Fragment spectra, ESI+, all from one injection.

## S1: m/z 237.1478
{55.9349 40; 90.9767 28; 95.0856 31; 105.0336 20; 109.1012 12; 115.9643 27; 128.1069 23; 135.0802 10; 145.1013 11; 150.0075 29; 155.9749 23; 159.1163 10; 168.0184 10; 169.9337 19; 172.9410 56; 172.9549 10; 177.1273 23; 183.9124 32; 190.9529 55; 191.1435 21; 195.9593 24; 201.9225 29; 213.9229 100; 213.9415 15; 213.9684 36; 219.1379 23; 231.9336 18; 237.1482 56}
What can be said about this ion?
Composition C14H21O3+; not identified further. A better scan would help confirm this. Some main peaks are unassigned, so the spectrum may be mixed. Retention 8.4 min.

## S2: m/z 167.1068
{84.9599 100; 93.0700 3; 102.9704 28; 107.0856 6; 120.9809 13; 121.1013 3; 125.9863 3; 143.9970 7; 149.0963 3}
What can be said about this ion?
Best ion formula, uncertain: C10H15O2+. Some main peaks are unassigned, so the spectrum may be mixed. Retention 8.5 min.

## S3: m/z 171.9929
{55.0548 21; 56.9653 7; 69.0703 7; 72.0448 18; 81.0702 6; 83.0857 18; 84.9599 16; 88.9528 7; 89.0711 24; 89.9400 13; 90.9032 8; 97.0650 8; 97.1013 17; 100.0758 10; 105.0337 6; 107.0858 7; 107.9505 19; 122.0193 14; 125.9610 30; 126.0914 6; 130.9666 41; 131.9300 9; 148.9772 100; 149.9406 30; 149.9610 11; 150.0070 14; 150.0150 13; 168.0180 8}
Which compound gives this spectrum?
Likely inorganic or metal-containing ion. Retention 8.5 min.

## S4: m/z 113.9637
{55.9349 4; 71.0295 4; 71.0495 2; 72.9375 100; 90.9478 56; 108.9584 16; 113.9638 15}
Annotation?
Likely iron adduct ion: FeC2H4NO+. Retention 8.4 min.

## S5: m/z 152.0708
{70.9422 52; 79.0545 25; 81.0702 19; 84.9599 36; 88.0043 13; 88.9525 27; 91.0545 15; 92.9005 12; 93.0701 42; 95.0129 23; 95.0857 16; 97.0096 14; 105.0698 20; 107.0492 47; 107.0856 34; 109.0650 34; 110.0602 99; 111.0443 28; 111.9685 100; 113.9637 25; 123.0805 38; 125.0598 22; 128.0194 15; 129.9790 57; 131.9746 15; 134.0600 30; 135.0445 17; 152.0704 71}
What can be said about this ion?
C8H10NO2+; most likely C8H9NO2 as [M+H]+. No structure assigned. Retention 8.4 min.

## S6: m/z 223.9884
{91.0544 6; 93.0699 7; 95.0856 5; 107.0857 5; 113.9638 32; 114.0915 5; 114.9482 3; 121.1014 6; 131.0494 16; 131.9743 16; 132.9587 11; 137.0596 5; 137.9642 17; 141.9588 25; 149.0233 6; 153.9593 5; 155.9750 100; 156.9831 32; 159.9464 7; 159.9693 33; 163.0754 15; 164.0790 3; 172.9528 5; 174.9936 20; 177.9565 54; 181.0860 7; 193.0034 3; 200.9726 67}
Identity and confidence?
Likely inorganic or metal-containing ion. Retention 8.4 min.

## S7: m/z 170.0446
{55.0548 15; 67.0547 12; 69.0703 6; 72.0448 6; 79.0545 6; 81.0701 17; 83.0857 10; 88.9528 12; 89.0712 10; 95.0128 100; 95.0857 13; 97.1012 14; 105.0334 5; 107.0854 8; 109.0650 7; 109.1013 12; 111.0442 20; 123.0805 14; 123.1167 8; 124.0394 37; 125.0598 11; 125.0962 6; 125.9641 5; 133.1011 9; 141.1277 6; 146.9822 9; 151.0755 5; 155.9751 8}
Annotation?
Tentatively N-(2-furoyl)glycine, O=C(O)CNC(=O)c1ccco1 (C7H7NO4, [M+H]+). Retention 8.5 min.
Structure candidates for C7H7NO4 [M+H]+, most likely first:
N-(2-furoyl)glycine, O=C(O)CNC(=O)c1ccco1: 50%
something else: 50%
Peak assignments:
m/z 55.0548 C4H7+
m/z 67.0547 C5H7+
m/z 72.0448 C3H6NO+ (loss of C4H2O3)
m/z 79.0545 C6H7+ (loss of CHNO4)
m/z 95.0128 C5H3O2+ (loss of C2H5NO2)
m/z 111.0442 C6H7O2+ (loss of CHNO2)
m/z 124.0394 C6H6NO2+ (loss of CH2O2)

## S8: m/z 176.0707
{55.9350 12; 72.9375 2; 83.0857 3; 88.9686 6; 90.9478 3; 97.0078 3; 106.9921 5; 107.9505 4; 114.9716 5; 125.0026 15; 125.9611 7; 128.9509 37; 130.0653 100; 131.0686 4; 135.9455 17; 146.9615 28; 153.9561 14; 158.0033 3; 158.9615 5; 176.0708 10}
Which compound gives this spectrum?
[M+H]+ of C10H9NO2: Indole-3-acetic acid, O=C(O)Cc1c[nH]c2ccccc12. Some main peaks are unassigned, so the spectrum may be mixed. Retention 8.3 min.

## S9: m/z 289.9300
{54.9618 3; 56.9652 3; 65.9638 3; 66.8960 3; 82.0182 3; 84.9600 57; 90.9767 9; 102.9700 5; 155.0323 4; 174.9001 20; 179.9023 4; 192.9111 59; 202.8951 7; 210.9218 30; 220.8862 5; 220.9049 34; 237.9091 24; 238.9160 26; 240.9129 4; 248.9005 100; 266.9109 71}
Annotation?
Likely inorganic or metal-containing ion. Retention 8.5 min.

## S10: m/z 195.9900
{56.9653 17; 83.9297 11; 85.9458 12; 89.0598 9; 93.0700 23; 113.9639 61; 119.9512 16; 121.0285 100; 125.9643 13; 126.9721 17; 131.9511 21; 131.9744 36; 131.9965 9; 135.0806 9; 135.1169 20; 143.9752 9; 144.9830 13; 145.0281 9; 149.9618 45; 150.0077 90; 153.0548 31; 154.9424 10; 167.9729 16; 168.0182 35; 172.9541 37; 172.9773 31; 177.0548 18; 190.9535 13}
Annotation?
Likely iron adduct ion: FeC4H9N2O2Na+. Retention 8.3 min.

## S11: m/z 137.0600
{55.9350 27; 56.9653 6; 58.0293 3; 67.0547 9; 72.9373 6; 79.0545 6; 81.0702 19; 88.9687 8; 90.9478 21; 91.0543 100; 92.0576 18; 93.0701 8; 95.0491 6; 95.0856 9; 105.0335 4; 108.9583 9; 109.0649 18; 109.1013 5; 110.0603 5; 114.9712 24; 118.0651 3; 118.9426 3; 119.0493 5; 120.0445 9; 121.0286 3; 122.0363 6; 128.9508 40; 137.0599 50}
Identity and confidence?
C8H9O2+; most likely C8H8O2 as [M+H]+. No structure assigned. Retention 8.4 min.
Structure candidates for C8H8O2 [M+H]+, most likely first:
Phenylacetic acid, O=C(O)Cc1ccccc1: 14%
something else: 86%
Peak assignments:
m/z 67.0547 C5H7+ (loss of C3H2O2)
m/z 79.0545 C6H7+ (loss of C2H2O2)
m/z 81.0702 C6H9+ (loss of C2O2)
m/z 91.0543 C7H7+ (loss of CH2O2)
m/z 93.0701 C7H9+ (loss of CO2)
m/z 95.0491 C6H7O+ (loss of C2H2O)
m/z 109.0649 C7H9O+ (loss of CO)
m/z 119.0493 C8H7O+ (loss of H2O)
m/z 137.0599 C8H9O2+ (precursor)

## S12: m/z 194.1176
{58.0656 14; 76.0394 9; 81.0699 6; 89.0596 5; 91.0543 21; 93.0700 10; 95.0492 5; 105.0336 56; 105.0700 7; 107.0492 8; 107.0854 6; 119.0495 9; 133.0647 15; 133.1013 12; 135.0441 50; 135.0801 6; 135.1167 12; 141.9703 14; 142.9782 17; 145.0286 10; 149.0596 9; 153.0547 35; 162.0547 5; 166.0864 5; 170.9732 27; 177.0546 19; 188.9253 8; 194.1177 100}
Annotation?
Best ion formula, uncertain: C11H16NO2+. Retention 8.4 min.
Peak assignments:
m/z 58.0656 C3H8N+
m/z 76.0394 C2H6NO2+
m/z 81.0699 C6H9+
m/z 91.0543 C7H7+
m/z 93.0700 C7H9+
m/z 95.0492 C6H7O+ (loss of C5H9NO)
m/z 105.0336 C7H5O+ (loss of C4H11NO)
m/z 105.0700 C8H9+ (loss of C3H7NO2)
m/z 107.0492 C7H7O+ (loss of C4H9NO)
m/z 107.0854 C8H11+ (loss of C3H5NO2)
m/z 119.0495 C8H7O+ (loss of C3H9NO)
m/z 133.0647 C9H9O+ (loss of C2H7NO)
m/z 133.1013 C10H13+ (loss of CH3NO2)
m/z 135.0441 C8H7O2+ (loss of C3H9N)
m/z 135.0801 C9H11O+ (loss of C2H5NO)
m/z 135.1167 C10H15+ (loss of CHNO2)
m/z 149.0596 C9H9O2+ (loss of C2H7N)
m/z 166.0864 C9H12NO2+ (loss of C2H4)
m/z 194.1177 C11H16NO2+ (precursor)

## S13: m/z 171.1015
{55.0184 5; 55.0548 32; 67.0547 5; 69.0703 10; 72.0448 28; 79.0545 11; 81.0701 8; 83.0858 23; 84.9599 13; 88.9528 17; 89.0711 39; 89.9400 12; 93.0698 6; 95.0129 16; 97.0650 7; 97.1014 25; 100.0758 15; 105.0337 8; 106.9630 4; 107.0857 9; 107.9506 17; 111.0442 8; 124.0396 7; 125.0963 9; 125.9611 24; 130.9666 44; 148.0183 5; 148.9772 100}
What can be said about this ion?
Composition C9H15O3+; not identified further. Some main peaks are unassigned, so the spectrum may be mixed. Retention 8.4 min.

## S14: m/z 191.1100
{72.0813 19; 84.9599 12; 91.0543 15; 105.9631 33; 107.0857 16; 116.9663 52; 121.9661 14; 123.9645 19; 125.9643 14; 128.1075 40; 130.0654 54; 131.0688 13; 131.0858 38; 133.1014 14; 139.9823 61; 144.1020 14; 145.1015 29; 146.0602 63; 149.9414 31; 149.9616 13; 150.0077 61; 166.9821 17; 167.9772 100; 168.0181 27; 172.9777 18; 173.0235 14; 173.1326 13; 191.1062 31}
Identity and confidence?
Low-mass fragments fit 128.1075 C7H14NO+. Retention 8.3 min.

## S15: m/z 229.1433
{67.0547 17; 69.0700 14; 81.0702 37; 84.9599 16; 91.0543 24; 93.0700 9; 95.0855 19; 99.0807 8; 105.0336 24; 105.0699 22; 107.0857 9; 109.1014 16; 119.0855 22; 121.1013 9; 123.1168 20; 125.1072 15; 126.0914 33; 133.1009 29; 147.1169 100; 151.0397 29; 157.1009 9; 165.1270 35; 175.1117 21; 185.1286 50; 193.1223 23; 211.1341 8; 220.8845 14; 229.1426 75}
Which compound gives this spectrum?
A weak lead: FA 12:2;O2, C12H20O4, [M+H]+. Retention 8.4 min.
Peak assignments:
m/z 67.0547 C5H7+
m/z 69.0700 C5H9+
m/z 81.0702 C6H9+
m/z 91.0543 C7H7+
m/z 93.0700 C7H9+
m/z 95.0855 C7H11+
m/z 99.0807 C6H11O+
m/z 105.0336 C7H5O+
m/z 105.0699 C8H9+
m/z 107.0857 C8H11+
m/z 109.1014 C8H13+
m/z 119.0855 C9H11+
m/z 121.1013 C9H13+
m/z 123.1168 C9H15+
m/z 133.1009 C10H13+ (loss of C2H8O4)
m/z 147.1169 C11H15+ (loss of CH6O4)
m/z 157.1009 C12H13+ (loss of H8O4)
m/z 165.1270 C11H17O+ (loss of CH2O2 + H2O)
m/z 175.1117 C12H15O+ (loss of 3 H2O)
m/z 193.1223 C12H17O2+ (loss of 2 H2O)
m/z 211.1341 C12H19O3+ (loss of H2O)
m/z 229.1426 C12H21O4+ (precursor)

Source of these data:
Species: Homo sapiens
MS platform: Q Exactive
Method: C18 positive ESI, Q Exactive
Extract: methanol
Clinical group: healthy
Material: urine
Title: Amerindians UrbanizationGradient
